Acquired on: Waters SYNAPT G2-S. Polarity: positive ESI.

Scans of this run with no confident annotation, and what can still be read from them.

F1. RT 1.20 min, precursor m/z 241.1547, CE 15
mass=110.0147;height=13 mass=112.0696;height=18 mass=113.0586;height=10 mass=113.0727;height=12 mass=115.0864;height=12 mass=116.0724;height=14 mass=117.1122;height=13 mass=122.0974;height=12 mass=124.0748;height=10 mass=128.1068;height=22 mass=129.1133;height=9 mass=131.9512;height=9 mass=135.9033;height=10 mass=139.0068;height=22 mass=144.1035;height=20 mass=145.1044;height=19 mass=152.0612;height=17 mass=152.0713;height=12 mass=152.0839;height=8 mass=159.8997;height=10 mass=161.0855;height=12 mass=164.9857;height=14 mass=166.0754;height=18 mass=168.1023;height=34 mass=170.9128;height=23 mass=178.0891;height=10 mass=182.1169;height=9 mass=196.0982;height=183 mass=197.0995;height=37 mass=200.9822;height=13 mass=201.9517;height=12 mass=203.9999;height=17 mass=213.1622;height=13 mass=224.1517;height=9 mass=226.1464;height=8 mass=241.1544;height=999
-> Tentative composition C12H21N2O3+. A better scan would help confirm this. (p = 0.80).
Annotated peaks: 113.0586: C6H9O2+ (loss of C6H12N2O); 115.0864: C5H11N2O+ (loss of C7H10O2); 122.0974: C8H12N+ (loss of C4H9NO3); 124.0748: C7H10NO+ (loss of C5H11NO2); 128.1068: C7H14NO+ (loss of C5H7NO2); 144.1035: C7H14NO2+ (loss of C5H7NO); 152.0713: C8H10NO2+ (loss of C4H11NO); 168.1023: C9H14NO2+ (loss of C3H7NO); 182.1169: C10H16NO2+ (loss of C2H5NO); 196.0982: C10H14NO3+ (loss of C2H7N); 241.1544: precursor

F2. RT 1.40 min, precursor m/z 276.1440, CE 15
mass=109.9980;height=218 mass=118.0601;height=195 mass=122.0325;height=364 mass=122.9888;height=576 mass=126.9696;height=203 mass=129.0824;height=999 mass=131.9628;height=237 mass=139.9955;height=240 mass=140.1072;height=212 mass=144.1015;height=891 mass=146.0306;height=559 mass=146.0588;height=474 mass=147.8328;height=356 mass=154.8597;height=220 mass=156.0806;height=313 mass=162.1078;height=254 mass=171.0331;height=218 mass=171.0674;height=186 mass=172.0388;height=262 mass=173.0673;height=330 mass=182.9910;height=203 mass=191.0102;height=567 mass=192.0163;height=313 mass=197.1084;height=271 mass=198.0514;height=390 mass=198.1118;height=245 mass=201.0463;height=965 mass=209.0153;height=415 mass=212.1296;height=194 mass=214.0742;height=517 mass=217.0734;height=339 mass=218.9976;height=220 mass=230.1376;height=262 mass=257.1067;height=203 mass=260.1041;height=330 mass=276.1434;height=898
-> Precursor loses CH2O2 to 230.1376, CH2O2 + H2O to 212.1296, C5H8O4 to 144.1015.

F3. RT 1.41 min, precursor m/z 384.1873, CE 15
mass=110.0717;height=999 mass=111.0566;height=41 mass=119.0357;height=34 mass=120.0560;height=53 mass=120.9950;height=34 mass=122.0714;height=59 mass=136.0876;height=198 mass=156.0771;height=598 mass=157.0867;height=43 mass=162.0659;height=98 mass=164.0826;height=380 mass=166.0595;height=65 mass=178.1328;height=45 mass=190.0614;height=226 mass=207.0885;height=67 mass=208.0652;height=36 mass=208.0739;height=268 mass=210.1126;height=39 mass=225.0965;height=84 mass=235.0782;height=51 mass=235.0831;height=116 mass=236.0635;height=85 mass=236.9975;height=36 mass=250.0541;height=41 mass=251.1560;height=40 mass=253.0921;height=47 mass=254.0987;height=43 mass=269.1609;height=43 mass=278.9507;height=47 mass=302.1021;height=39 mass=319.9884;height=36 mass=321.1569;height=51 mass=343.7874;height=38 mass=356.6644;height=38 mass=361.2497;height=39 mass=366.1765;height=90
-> Tentative composition C16H26N5O6+. (p = 0.64).
Ranked candidates for C16H25N5O6 [M+H]+: CC(C)CC(N)C(=O)NC(CC(=O)O)C(=O)NC(Cc1cnc[nH]1)C(=O)O 14%; CC(C)CC(NC(=O)C(N)CC(=O)O)C(=O)NC(Cc1cnc[nH]1)C(=O)O 4%; CCC(C)C(N)C(=O)NC(CC(=O)O)C(=O)NC(Cc1cnc[nH]1)C(=O)O 3%; other 79%
Annotated peaks: 110.0717: C5H8N3+; 111.0566: C5H7N2O+; 120.0560: C6H6N3+; 122.0714: C6H8N3+; 136.0876: C7H10N3+; 156.0771: C6H10N3O2+; 157.0867: C8H13O3+; 162.0659: C8H8N3O+; 164.0826: C8H10N3O+; 178.1328: C10H16N3+; 190.0614: C9H8N3O2+ (loss of C7H18N2O4); 207.0885: C9H11N4O2+ (loss of C7H15NO4); 235.0831: C10H11N4O3+ (loss of C6H15NO3); 236.0635: C5H10N5O6+ (loss of C11H16); 253.0921: C10H13N4O4+ (loss of C6H13NO2); 269.1609: C12H21N4O3+ (loss of C4H5NO3); 321.1569: C15H21N4O4+ (loss of CH5NO2); 366.1765: C16H24N5O5+ (loss of H2O)

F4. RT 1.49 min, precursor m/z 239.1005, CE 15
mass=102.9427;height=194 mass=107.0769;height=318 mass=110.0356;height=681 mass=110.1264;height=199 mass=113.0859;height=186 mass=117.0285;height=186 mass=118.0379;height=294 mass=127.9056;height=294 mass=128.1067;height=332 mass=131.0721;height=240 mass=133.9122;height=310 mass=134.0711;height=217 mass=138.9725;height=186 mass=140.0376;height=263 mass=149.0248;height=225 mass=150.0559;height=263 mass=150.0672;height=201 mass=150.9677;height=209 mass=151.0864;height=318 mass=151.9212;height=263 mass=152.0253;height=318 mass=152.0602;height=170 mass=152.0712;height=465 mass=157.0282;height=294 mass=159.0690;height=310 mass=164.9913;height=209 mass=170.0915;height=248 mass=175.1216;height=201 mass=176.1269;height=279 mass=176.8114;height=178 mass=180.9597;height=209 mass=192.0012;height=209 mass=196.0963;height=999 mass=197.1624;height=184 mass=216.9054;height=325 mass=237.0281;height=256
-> Tentative composition C11H15N2O4+. Another ion of the same compound would help confirm this.

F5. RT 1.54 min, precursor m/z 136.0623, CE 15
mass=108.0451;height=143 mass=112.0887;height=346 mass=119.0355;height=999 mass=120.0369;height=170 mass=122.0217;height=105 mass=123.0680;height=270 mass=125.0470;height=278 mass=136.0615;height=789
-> Ion formula C5H6N5+; adduct and structure open.

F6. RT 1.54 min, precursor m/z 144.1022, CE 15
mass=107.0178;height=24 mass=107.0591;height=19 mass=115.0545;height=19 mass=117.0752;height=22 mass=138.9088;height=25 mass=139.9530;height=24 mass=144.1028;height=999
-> Tentative composition C7H14NO2+.

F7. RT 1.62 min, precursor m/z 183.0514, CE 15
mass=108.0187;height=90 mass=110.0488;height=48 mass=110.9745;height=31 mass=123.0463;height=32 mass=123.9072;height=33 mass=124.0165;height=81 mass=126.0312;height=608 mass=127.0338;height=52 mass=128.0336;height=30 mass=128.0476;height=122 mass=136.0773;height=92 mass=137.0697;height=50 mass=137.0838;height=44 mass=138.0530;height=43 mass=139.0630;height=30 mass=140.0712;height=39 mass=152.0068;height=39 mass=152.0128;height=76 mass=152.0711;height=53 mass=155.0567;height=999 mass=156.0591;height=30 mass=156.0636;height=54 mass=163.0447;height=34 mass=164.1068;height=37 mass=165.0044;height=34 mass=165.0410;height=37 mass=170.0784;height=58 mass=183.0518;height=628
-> Likely formula C6H6N4O3 ([M+H]+, ion C6H7N4O3+). A better scan would help confirm this. (p = 0.93).
Ranked candidates for C6H6N4O3 [M+H]+: 1-methyluric acid, Cn1c(=O)[nH]c2[nH]c(=O)[nH]c2c1=O 44%; CN1C(=O)NC(=N)C(=NC=O)C1=O 11%; 2-methoxy-7,9-dihydro-1H-purine-6,8-dione, COc1nc2[nH]c(=O)[nH]c2c(=O)[nH]1 5%; other 40%
Annotated peaks: 108.0187: C4H2N3O+ (loss of C2H5NO2); 155.0567: C5H7N4O2+ (loss of CO); 183.0518: precursor

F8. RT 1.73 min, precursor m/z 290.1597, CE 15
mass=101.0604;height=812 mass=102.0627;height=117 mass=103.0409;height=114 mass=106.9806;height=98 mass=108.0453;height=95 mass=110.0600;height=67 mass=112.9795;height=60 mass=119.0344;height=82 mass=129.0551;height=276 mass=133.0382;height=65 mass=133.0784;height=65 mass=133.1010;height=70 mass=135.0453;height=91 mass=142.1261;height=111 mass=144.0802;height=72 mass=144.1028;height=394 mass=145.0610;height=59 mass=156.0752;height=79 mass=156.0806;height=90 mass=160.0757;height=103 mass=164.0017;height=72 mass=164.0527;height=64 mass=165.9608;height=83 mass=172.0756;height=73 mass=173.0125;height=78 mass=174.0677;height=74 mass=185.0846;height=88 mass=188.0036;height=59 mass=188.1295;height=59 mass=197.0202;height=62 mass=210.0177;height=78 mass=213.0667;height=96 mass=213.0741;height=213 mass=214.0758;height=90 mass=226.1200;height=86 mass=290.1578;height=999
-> Tentative composition C13H24NO6+. A better scan would help confirm this. (p = 0.80).
Annotated peaks: 101.0604: C5H9O2+ (loss of C8H15NO4); 108.0453: C6H6NO+ (loss of C7H18O5); 110.0600: C6H8NO+ (loss of C7H16O5); 119.0344: C4H7O4+ (loss of C9H17NO2); 129.0551: C6H9O3+ (loss of C7H15NO3); 133.1010: C10H13+ (loss of C3H11NO6); 135.0453: C8H7O2+ (loss of C5H17NO4); 144.0802: C10H10N+ (loss of C3H14O6); 144.1028: C7H14NO2+ (loss of C6H10O4); 156.0806: C11H10N+ (loss of C2H14O6); 160.0757: C10H10NO+ (loss of C3H14O5); 172.0756: C11H10NO+ (loss of C2H14O5); 188.1295: C9H18NO3+ (loss of C4H6O3); 213.0741: C10H13O5+ (loss of C3H11NO); 290.1578: precursor

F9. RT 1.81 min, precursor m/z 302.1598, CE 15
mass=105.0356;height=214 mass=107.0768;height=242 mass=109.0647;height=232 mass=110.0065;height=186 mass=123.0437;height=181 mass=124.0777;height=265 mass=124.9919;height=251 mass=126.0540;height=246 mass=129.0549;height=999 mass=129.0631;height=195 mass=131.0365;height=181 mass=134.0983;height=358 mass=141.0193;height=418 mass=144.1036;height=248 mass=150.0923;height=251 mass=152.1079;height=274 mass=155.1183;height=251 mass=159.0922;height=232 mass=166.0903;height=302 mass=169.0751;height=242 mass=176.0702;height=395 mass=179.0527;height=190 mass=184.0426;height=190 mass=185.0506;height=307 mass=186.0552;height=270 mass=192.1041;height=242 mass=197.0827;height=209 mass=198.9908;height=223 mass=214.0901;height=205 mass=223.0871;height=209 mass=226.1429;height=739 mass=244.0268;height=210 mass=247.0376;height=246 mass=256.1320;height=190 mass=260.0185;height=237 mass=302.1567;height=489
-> Tentative composition C14H24NO6+. A better scan would help confirm this. Some main peaks are unassigned, so the spectrum may be mixed.

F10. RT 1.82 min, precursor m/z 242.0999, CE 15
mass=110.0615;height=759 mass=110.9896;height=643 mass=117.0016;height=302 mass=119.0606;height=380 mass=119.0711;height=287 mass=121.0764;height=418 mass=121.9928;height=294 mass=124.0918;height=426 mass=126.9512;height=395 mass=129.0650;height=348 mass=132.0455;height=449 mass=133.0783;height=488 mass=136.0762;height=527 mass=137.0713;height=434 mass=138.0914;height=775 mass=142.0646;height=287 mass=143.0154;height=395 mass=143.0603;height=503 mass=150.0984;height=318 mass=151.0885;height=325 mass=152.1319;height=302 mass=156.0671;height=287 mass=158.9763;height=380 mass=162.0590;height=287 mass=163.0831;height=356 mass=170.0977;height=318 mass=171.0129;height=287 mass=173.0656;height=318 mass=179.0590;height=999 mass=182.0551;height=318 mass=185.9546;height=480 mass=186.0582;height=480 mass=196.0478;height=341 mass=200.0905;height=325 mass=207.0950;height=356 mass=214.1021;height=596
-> Ion formula C9H17NNaO5+; adduct and structure open. Another ion of the same compound would help confirm this. Some main peaks are unassigned, so the spectrum may be mixed.

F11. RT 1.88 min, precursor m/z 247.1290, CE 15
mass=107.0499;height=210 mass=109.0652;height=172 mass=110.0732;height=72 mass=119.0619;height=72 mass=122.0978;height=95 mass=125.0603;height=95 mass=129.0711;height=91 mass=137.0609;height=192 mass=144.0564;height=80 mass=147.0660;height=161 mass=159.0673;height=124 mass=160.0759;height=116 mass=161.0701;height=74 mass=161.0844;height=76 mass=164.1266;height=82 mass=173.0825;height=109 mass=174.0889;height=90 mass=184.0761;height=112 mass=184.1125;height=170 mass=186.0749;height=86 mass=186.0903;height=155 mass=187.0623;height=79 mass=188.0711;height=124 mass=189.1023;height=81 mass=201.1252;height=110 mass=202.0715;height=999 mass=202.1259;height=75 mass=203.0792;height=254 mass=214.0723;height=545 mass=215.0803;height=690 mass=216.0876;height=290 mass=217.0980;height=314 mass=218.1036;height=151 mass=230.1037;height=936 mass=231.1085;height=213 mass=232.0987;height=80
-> Tentative composition C10H19N2O5+. A better scan would help confirm this. (p = 0.69).
Annotated peaks: 107.0499: C7H7O+ (loss of C3H12N2O4); 109.0652: C7H9O+ (loss of C3H10N2O4); 122.0978: C8H12N+ (loss of C2H7NO5); 125.0603: C7H9O2+ (loss of C3H10N2O3); 137.0609: C8H9O2+ (loss of C2H10N2O3); 147.0660: C6H11O4+ (loss of C4H8N2O); 161.0701: C9H9N2O+ (loss of CH10O4); 173.0825: C8H13O4+ (loss of C2H6N2O); 186.0749: C8H12NO4+ (loss of C2H7NO); 201.1252: C9H17N2O3+ (loss of CH2O2); 202.0715: C8H12NO5+ (loss of C2H7N); 216.0876: C9H14NO5+ (loss of CH5N); 230.1037: C10H16NO5+ (loss of NH3)

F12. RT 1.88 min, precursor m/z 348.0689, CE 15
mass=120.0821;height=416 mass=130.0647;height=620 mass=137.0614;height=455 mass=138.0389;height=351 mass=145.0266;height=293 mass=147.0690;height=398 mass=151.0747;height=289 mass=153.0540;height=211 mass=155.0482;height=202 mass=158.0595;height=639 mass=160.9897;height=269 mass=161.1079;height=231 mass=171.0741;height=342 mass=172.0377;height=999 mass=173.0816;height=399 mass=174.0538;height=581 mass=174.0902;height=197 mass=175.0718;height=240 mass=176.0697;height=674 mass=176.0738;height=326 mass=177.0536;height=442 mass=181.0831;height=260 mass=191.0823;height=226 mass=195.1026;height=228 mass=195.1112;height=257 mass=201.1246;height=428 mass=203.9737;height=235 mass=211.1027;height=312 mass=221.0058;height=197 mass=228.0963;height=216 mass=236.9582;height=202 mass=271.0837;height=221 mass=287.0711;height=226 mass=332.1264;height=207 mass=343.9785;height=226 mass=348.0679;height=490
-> Likely formula C14H15NO8 ([M+Na]+, ion C14H15NNaO8+). A better scan would help confirm this. (p = 0.72).
Annotated peaks: 120.0821: C8H10N+; 130.0647: C9H8N+; 138.0389: C3H8NO5+; 145.0266: C7H6NaO2+; 151.0747: C9H11O2+ (loss of C5H4NNaO6); 153.0540: C8H9O3+ (loss of C6H6NNaO5); 158.0595: C10H8NO+ (loss of C4H7NaO7); 172.0377: C8H7NNaO2+ (loss of C6H8O6); 173.0816: C8H13O4+ (loss of C6H2NNaO4); 175.0718: C9H12NaO2+ (loss of C5H3NO6); 195.1026: C11H15O3+ (loss of C3NNaO5); 203.9737: C3H3NNaO8+ (loss of C11H12); 221.0058: C8H6NaO6+ (loss of C6H9NO2); 271.0837: C12H15O7+ (loss of C2NNaO); 348.0679: precursor

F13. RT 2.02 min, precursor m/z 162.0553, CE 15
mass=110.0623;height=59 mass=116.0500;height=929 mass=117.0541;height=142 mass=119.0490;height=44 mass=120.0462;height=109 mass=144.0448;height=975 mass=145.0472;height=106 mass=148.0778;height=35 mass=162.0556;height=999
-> Likely 2,4-Quinolinediol, Oc1cc(O)c2ccccc2n1 (C9H7NO2, [M+H]+). A better scan would help confirm this. (p = 0.74).
Ranked candidates for C9H7NO2 [M+H]+: 2,4-Quinolinediol, Oc1cc(O)c2ccccc2n1 74%; other 26%
Annotated peaks: 116.0500: C8H6N+ (loss of CH2O2); 119.0490: C8H7O+ (loss of HNCO); 144.0448: C9H6NO+ (loss of H2O); 162.0556: precursor

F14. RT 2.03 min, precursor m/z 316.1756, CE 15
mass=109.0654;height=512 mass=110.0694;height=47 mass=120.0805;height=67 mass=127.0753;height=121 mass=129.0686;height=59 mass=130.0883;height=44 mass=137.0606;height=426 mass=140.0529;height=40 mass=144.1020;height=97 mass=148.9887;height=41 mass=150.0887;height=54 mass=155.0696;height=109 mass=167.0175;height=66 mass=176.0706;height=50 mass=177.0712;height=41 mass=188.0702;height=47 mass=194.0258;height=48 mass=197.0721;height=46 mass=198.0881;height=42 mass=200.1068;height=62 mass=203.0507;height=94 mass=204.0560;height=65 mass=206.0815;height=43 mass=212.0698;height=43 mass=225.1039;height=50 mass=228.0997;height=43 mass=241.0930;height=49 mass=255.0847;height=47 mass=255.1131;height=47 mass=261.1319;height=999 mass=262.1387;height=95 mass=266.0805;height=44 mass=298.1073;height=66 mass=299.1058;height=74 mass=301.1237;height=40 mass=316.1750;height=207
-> Tentative composition C15H26NO6+. (p = 0.57).
Annotated peaks: 109.0654: C7H9O+; 120.0805: C8H10N+ (loss of C7H16O6); 127.0753: C7H11O2+ (loss of C8H15NO4); 129.0686: C10H9+ (loss of C5H17NO6); 137.0606: C8H9O2+ (loss of C7H17NO4); 144.1020: C7H14NO2+ (loss of C8H12O4); 155.0696: C8H11O3+ (loss of C7H15NO3); 200.1068: C13H14NO+ (loss of C2H12O5); 261.1319: C12H21O6+ (loss of C3H5N); 316.1750: precursor

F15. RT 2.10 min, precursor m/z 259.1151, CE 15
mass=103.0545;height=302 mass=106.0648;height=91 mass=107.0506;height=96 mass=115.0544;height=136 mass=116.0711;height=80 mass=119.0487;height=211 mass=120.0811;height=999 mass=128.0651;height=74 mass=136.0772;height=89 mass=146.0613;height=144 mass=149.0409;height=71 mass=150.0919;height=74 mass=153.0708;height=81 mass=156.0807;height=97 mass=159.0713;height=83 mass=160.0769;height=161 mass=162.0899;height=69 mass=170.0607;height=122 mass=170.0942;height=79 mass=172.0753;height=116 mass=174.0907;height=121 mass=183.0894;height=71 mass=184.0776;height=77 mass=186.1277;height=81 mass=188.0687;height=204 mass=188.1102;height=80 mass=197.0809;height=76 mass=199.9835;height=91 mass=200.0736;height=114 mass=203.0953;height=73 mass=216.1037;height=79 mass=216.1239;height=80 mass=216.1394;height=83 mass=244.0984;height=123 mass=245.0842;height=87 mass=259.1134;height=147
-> Small ions: 120.0811 C8H10N+, 116.0711 C5H10NO2+, 115.0544 C9H7+, 103.0545 C8H7+. Often a marker: 120.0811 (phenylalanine immonium); isomers are possible.

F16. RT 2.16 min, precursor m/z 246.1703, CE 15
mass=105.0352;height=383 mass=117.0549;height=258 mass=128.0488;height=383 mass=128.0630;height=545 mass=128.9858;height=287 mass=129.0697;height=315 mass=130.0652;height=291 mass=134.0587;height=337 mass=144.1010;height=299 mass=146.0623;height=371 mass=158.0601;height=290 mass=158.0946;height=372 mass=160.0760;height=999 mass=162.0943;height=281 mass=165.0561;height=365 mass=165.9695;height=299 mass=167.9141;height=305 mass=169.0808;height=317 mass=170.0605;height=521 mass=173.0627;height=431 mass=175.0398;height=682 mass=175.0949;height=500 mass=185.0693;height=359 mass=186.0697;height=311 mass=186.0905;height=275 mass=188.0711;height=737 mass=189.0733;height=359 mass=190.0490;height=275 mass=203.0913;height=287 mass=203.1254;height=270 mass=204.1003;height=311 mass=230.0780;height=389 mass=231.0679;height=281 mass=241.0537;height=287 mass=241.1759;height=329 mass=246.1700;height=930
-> Tentative composition C12H24NO4+. A better scan would help confirm this. Some main peaks are unassigned, so the spectrum may be mixed.
